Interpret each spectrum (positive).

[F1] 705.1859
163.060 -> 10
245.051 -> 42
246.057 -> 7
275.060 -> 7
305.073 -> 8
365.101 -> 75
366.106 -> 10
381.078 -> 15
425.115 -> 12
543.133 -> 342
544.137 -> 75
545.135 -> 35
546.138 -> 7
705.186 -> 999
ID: Best ion formula, uncertain: C27H38NaO20+. Elutes at 14 s.
Fragment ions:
  705.186 C27H38NaO20+ (precursor)
  543.133 C21H28NaO15+ loss of C6H10O5
  381.078 C15H18NaO10+

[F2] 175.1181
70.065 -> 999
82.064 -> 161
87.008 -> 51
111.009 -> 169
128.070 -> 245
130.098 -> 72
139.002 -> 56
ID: C6H15N4O2+; most likely C6H14N4O2 as [M+H]+. No structure assigned. Elutes at 17 s.
Fragment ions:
  130.098 C5H12N3O+ loss of CH3NO
  82.064 C5H8N+ loss of CH7N3O2
  70.065 C4H8N+ loss of C2H7N3O2
Structure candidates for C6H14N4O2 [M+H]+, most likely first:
  Arginine, NC(N)=NCCCC(N)C(=O)O (0.28)
  none of these (0.72)

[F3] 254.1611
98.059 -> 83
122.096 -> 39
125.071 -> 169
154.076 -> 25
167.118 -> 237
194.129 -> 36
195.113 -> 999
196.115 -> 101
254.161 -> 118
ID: Tentatively Verpacamide A, NC(N)=NCCCC1NC(=O)C2CCCN2C1=O or a related isomer (C11H19N5O2, [M+H]+). Class: Carboxylic acids and derivatives. Elutes at 25 s.
Fragment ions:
  254.161 C11H20N5O2+ (precursor)
  195.113 C10H15N2O2+ loss of CH5N3
  167.118 C9H15N2O+ loss of C2H5N3O
  125.071 C6H9N2O+ loss of C5H11N3O
  98.059 C5H8NO+ loss of C6H12N4O
Structure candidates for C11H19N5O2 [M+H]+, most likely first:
  Verpacamide A, NC(N)=NCCCC1NC(=O)C2CCCN2C1=O (0.68)
  none of these (0.32)

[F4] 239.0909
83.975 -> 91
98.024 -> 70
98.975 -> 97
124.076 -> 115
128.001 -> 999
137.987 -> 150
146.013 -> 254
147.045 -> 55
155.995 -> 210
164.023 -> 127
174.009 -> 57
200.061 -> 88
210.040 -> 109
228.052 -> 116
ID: Formula: undetermined. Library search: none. Elutes at 37 s.

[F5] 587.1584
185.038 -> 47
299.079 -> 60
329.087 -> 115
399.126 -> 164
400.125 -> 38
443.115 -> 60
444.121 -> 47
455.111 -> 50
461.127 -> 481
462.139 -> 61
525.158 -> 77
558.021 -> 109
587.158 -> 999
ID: Tentatively Cc1occc(=O)c1OC1OC(COC(=O)CC(C)(O)CC(=O)O)C(O)C(O)C1OC1OCC(O)(CO)C1O or a related isomer (C23H32O16, [M+Na]+). Class: Saccharolipids. Elutes at 188 s.
Fragment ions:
  587.158 C23H32NaO16+ (precursor)
  525.158 C22H30NaO13+ loss of CH2O3
  461.127 C17H26NaO13+ loss of C6H6O3
  443.115 C17H24NaO12+ loss of C6H8O4
  399.126 C16H24NaO10+ loss of C7H8O6
  329.087 C14H17O9+
Structure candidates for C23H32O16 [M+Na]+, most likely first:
  Cc1occc(=O)c1OC1OC(COC(=O)CC(C)(O)CC(=O)O)C(O)C(O)C1OC1OCC(O)(CO)C1O (0.67)
  none of these (0.33)

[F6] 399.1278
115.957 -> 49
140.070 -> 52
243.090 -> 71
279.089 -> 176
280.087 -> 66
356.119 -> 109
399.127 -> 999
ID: Composition C17H20N4NaO6+; not identified further. Another ion of the same compound would help confirm this. Elutes at 198 s.

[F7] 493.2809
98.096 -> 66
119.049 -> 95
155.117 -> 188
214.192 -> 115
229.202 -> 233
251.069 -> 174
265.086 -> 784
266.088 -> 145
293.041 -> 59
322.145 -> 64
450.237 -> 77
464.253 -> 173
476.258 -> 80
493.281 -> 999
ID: Tentatively O=C1C2c3cc(ccc3OC2c2ccc(O)cc2)C2CC(O)=NCCCN1CCCCNCCCN2 or a related isomer (C28H36N4O4, [M+H]+). Elutes at 206 s.
Fragment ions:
  493.281 C28H37N4O4+ (precursor)
  464.253 C27H34N3O4+ loss of CH3N
  450.237 C26H32N3O4+ loss of C2H5N
  322.145 C20H20NO3+ loss of C8H17N3O
  265.086 C17H13O3+
  251.069 C14H9N3O2+•
  229.202 C11H25N4O+
  119.049 C8H7O+
  98.096 C6H12N+
Structure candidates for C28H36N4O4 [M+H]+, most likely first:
  O=C1C2c3cc(ccc3OC2c2ccc(O)cc2)C2CC(O)=NCCCN1CCCCNCCCN2 (0.35)
  O=C1CC2NCCCNCCCCN(CCCN1)C(=O)C=Cc1ccc(O)c(c1)Oc1ccc2cc1 (0.12)
  O=C1CC2NCCCNCCCCN(CCCN1)C(=O)C1c3c(cccc32)OC1c1ccc(O)cc1 (0.11)
  O=C1CC2NCCCCNCCCN(CCCN1)C(=O)C1c3cc2ccc3OC1c1ccc(O)cc1 (0.06)
  none of these (0.36)

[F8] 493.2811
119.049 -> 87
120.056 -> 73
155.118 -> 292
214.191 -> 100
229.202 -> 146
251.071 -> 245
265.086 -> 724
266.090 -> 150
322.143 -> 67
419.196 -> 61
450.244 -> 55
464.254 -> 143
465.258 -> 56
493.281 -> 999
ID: Tentatively O=C1C2c3cc(ccc3OC2c2ccc(O)cc2)C2CC(O)=NCCCN1CCCCNCCCN2 or a related isomer (C28H36N4O4, [M+H]+). Elutes at 207 s.
Fragment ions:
  493.281 C28H37N4O4+ (precursor)
  464.254 C27H34N3O4+ loss of CH3N
  419.196 C25H27N2O4+ loss of C3H10N2
  265.086 C17H13O3+
  251.071 C16H11O3+
  229.202 C11H25N4O+
  214.191 C11H24N3O+
  155.118 C8H15N2O+
  120.056 C6H6N3+
  119.049 C8H7O+
Structure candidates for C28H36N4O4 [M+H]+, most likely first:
  O=C1C2c3cc(ccc3OC2c2ccc(O)cc2)C2CC(O)=NCCCN1CCCCNCCCN2 (0.35)
  O=C1CC2NCCCNCCCCN(CCCN1)C(=O)C=Cc1ccc(O)c(c1)Oc1ccc2cc1 (0.12)
  O=C1CC2NCCCNCCCCN(CCCN1)C(=O)C1c3c(cccc32)OC1c1ccc(O)cc1 (0.11)
  O=C1CC2NCCCCNCCCN(CCCN1)C(=O)C1c3cc2ccc3OC1c1ccc(O)cc1 (0.06)
  none of these (0.36)

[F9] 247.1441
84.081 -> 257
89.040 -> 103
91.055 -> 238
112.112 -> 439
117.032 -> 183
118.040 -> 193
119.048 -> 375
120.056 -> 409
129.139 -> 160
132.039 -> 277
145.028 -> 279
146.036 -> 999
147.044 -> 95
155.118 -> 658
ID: Tentative formulas, best first: C14H19N2O2+ (53% of fragment height). If C14H19N2O2+: peaks explained: 155.118 C8H15N2O+, 147.044 C9H7O2+, 145.028 C9H5O2+, 119.048 C8H7O+, 112.112 C7H14N+, 84.081 C5H10N+. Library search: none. Elutes at 211 s.

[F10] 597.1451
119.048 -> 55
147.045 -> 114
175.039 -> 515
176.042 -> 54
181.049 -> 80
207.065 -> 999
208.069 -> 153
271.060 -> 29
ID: Best ion formula, uncertain: C26H29O16+. Class: Organooxygen compounds. Elutes at 219 s.
Fragment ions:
  207.065 C11H11O4+
  181.049 C9H9O4+
  175.039 C10H7O3+
  147.045 C9H7O2+
  119.048 C8H7O+

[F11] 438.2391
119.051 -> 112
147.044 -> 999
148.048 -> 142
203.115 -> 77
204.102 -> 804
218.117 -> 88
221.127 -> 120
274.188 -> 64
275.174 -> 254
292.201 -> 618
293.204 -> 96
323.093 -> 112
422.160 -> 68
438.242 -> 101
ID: Likely Dicoumaroyl Spermidine, O=C(C=Cc1ccc(O)cc1)NCCCCNCCCNC(=O)C=Cc1ccc(O)cc1 (C25H31N3O4, [M+H]+). Elutes at 224 s.
Fragment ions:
  438.242 C25H32N3O4+ (precursor)
  292.201 C16H26N3O2+ loss of C9H6O2
  221.127 C12H17N2O2+
  218.117 C13H16NO2+
  204.102 C12H14NO2+
  147.044 C9H7O2+ coumaroyl acylium
Structure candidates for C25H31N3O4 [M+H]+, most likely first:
  Dicoumaroyl Spermidine, O=C(C=Cc1ccc(O)cc1)NCCCCNCCCNC(=O)C=Cc1ccc(O)cc1 (0.78)
  O=C1CC(c2ccc(O)cc2)NCCCN(C(=O)C=Cc2ccc(O)cc2)CCCCN1 (0.07)
  none of these (0.15)

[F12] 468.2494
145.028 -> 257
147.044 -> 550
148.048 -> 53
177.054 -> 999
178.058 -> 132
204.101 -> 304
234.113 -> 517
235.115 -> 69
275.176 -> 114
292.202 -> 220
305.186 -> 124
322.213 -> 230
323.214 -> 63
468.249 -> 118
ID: Tentatively COc1cc(C=CC(=O)NCCCCN(CCCN)C(=O)C=Cc2ccc(O)cc2)ccc1O or a related isomer (C26H33N3O5, [M+H]+). Class: Cinnamic acids and derivatives. Elutes at 233 s.
Fragment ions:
  468.249 C26H34N3O5+ (precursor)
  322.213 C17H28N3O3+ loss of C9H6O2
  305.186 C17H25N2O3+ loss of C9H9NO2
  292.202 C16H26N3O2+ loss of C10H8O3
  275.176 C16H23N2O2+ loss of C10H11NO3
  234.113 C13H16NO3+
  204.101 C12H14NO2+
  177.054 C10H9O3+
  147.044 C9H7O2+
  145.028 C9H5O2+
Structure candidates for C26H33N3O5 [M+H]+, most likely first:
  COc1cc(C=CC(=O)NCCCCN(CCCN)C(=O)C=Cc2ccc(O)cc2)ccc1O (0.12)
  COc1cc(C=CC(=O)NCCCCNCCCNC(=O)C=Cc2ccc(O)cc2)ccc1O (0.11)
  COc1cc(C=CC(=O)N(CCCCN)CCCNC(=O)C=Cc2ccc(O)cc2)ccc1O (0.10)
  COc1cc(C=CC(=O)NCCCNCCCCNC(=O)C=Cc2ccc(O)cc2)ccc1O (0.05)
  none of these (0.62)

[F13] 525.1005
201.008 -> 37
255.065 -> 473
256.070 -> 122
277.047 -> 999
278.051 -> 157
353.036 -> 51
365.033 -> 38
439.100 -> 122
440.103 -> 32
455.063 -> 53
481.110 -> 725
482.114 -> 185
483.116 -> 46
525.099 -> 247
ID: Likely Malonyldaidzin, O=C(O)CC(=O)OCC1OC(Oc2ccc3c(=O)c(-c4ccc(O)cc4)coc3c2)C(O)C(O)C1O or a close isomer (C24H22O12, [M+Na]+). Elutes at 237 s.
Fragment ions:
  525.099 C24H22NaO12+ (precursor)
  481.110 C23H22NaO10+ loss of CO2
  455.063 C22H15O11+ loss of C2H7NaO
  439.100 C21H20NaO9+ loss of C3H2O3
  277.047 C15H10NaO4+
  255.065 C15H11O4+
Structure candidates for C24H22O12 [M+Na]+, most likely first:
  Malonyldaidzin, O=C(O)CC(=O)OCC1OC(Oc2ccc3c(=O)c(-c4ccc(O)cc4)coc3c2)C(O)C(O)C1O (0.43)
  O=C(O)CC(=O)OCC1OC(Oc2cc(O)c3c(=O)c(-c4ccccc4)coc3c2)C(O)C(O)C1O (0.07)
  none of these (0.50)

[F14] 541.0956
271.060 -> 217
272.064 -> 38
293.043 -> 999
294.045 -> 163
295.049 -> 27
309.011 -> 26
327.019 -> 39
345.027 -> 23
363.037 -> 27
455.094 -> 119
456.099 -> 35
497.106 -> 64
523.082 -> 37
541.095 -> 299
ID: Likely Malonylgenistin, O=C(O)CC(=O)OCC1OC(Oc2cc(O)c3c(=O)c(-c4ccc(O)cc4)coc3c2)C(O)C(O)C1O or a close isomer (C24H22O13, [M+Na]+). Elutes at 254 s.
Fragment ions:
  541.095 C24H22NaO13+ (precursor)
  497.106 C23H22NaO11+ loss of CO2
  455.094 C21H20NaO10+ loss of C3H2O3
  293.043 C15H10NaO5+
  271.060 C15H11O5+
Structure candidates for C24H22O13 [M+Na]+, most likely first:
  Malonylgenistin, O=C(O)CC(=O)OCC1OC(Oc2cc(O)c3c(=O)c(-c4ccc(O)cc4)coc3c2)C(O)C(O)C1O (0.23)
  O=C(O)CC(=O)OCC1OC(Oc2cc(O)c3c(=O)cc(-c4ccc(O)cc4)oc3c2)C(O)C(O)C1O (0.16)
  none of these (0.61)

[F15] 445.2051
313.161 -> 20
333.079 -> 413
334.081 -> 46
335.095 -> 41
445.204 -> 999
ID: Tentatively 1-Octen-3-yl primeveroside, C=CC(CCCCC)OC1OC(COC2OCC(O)C(O)C2O)C(O)C(O)C1O or a related isomer (C19H34O10, [M+Na]+). Class: Fatty Acyls. Elutes at 257 s.
Fragment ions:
  445.204 C19H34NaO10+ (precursor)
  335.095 C11H20NaO10+ loss of C8H14
  333.079 C11H18NaO10+ loss of C8H16
  313.161 C14H26NaO6+ loss of C5H8O4
Structure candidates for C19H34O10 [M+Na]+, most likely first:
  1-Octen-3-yl primeveroside, C=CC(CCCCC)OC1OC(COC2OCC(O)C(O)C2O)C(O)C(O)C1O (0.34)
  none of these (0.66)

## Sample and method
Source given for the study: food metagenome
Instrument: maXis
Study design: Untargeted LC-MS/MS of peanut-based food products (peanut powder with amylase, corn-soy blends, ready-to-use supplementary food) extracted with ethanol or methanol. The design compares extraction solvents across products.
Material: corn-soy blend plus
Extract: methanol
Method: C18 RP-UHPLC maXis positive
Dataset: Peanut powders and RUSF
